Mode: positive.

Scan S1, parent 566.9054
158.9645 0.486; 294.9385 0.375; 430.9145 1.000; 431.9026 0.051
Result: Reads as inorganic or metal-containing ion. tR 13.6 min.

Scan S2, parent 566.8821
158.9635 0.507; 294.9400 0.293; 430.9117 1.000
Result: Reads as inorganic or metal-containing ion. tR 14.1 min.

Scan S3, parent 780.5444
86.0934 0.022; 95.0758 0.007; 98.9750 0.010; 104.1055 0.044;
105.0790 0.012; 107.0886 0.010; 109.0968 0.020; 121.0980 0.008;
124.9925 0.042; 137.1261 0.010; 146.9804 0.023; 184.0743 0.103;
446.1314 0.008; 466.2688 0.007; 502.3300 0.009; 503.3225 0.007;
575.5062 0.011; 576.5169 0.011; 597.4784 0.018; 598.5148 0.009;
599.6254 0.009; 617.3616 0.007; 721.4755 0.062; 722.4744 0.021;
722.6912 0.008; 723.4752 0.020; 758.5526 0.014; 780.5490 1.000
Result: Tentatively the lipid PC 36:4;O (C44H80NO9P, [M+H-H2O]+). tR 11.1 min.

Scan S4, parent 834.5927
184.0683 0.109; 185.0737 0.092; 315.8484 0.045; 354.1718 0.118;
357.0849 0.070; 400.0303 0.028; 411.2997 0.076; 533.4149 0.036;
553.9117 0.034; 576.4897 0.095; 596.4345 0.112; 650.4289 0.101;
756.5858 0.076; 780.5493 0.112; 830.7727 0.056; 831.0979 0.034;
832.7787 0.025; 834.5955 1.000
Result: Tentatively the lipid PC O-40:7;O (C48H84NO8P, [M+H]+). This scan alone may not settle the call. tR 10.8 min.

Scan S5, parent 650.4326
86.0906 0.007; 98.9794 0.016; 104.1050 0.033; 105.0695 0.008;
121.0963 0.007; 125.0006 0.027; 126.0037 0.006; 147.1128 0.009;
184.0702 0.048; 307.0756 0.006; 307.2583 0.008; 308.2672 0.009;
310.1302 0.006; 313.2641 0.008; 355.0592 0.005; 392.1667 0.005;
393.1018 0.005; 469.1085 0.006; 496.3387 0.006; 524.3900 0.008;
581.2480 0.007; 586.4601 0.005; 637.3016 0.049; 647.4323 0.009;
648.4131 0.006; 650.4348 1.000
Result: Tentative composition C33H65NO9P+. This scan alone may not settle the call. tR 11.0 min.

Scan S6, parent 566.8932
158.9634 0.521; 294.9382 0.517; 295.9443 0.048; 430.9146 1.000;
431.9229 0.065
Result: Reads as inorganic or metal-containing ion. tR 14.4 min.

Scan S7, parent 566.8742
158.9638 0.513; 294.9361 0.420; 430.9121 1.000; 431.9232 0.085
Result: Reads as inorganic or metal-containing ion. tR 14.0 min.

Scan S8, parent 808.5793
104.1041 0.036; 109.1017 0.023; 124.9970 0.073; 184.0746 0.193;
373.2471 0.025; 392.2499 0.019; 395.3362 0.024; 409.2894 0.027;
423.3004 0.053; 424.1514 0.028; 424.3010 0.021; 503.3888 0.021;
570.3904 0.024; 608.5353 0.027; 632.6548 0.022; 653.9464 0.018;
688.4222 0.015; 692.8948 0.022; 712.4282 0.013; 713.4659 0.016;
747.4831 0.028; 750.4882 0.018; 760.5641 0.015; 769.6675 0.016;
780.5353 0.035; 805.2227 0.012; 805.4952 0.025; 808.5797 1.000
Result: Ion C46H83NO8P+, likely [M+H]+ of C46H82NO8P; structure open. Likely class: Glycerophospholipids. tR 11.3 min.

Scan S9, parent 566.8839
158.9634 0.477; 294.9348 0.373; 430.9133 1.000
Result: Reads as inorganic or metal-containing ion. tR 13.2 min.

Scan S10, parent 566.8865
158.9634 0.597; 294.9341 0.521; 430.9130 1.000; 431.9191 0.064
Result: Reads as inorganic or metal-containing ion. tR 14.7 min.

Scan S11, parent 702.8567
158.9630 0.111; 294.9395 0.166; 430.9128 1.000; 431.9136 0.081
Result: Likely salt cluster ion: C10H10O20Na11+. tR 13.2 min.

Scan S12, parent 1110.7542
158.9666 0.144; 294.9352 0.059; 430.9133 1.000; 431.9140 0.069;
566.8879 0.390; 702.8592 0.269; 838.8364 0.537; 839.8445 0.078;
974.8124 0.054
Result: Likely salt cluster ion: C13H15N2O33Na15K+. tR 13.6 min.

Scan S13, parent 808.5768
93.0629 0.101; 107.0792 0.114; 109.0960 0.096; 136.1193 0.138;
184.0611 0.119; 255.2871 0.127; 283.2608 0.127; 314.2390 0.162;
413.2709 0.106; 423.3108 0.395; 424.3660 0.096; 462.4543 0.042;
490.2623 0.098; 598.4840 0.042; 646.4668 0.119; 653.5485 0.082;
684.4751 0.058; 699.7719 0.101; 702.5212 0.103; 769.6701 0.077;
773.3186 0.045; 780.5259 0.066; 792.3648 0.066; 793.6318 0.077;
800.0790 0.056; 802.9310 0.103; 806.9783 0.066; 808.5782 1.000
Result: Tentative composition C46H83NO8P+. This scan alone may not settle the call. tR 11.9 min.

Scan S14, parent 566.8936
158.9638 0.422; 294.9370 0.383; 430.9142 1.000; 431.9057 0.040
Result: Reads as inorganic or metal-containing ion. tR 13.7 min.

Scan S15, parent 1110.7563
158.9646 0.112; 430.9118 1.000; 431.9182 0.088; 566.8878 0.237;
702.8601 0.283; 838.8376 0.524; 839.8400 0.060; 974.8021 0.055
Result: Likely salt cluster ion: C13H15N2O33Na15K+. tR 14.7 min.

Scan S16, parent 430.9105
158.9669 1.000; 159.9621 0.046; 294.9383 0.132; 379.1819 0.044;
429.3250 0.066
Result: Reads as inorganic or metal-containing ion. tR 13.2 min.

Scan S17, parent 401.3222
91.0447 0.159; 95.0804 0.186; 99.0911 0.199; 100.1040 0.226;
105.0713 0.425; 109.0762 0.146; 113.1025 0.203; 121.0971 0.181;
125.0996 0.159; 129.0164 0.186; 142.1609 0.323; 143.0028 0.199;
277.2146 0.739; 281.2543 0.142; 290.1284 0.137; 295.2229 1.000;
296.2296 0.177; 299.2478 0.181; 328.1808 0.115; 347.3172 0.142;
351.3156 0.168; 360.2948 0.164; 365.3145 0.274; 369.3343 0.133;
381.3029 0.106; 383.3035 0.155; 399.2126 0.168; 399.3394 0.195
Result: Small ions: 109.0762 C6H9N2+, 99.0911 C5H11N2+. tR 11.8 min.

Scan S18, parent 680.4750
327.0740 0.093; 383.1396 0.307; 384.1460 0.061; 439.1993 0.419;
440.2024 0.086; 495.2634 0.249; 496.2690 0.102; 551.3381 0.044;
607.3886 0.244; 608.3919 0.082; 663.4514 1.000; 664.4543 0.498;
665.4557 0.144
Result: [M+NH4]+ of C42H63O4P, probably Tris(2,4-di-tert-butylphenyl)phosphate, CC(C)(C)c1ccc(OP(=O)(Oc2ccc(C(C)(C)C)cc2C(C)(C)C)Oc2ccc(C(C)(C)C)cc2C(C)(C)C)c(C(C)(C)C)c1. Likely class: Organic phosphoric acids and derivatives. tR 11.9 min.
Chance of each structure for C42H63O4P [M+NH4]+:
Tris(2,4-di-tert-butylphenyl)phosphate, CC(C)(C)c1ccc(OP(=O)(Oc2ccc(C(C)(C)C)cc2C(C)(C)C)Oc2ccc(C(C)(C)C)cc2C(C)(C)C)c(C(C)(C)C)c1 0.74
none of these 0.26

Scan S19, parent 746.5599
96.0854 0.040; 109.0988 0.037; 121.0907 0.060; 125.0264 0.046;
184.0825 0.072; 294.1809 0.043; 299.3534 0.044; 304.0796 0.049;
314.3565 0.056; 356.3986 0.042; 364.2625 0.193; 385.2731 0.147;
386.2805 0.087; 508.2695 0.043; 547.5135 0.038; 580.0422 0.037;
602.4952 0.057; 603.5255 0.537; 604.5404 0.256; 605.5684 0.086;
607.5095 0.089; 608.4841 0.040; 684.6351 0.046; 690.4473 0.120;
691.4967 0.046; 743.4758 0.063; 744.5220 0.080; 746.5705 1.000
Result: Tentative composition C41H81NO8P+. tR 11.5 min.

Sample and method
Organism or sample type: Homo sapiens
MS platform: micrOTOF-Q II
Study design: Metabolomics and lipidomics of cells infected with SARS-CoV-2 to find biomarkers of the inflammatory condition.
This injection: method: HPLC-MS, micrOTOF-Q II
Study: Study on the metabolomics and lipidomics approach of cells infected by SARS-CoV-2 virus (Brazil)
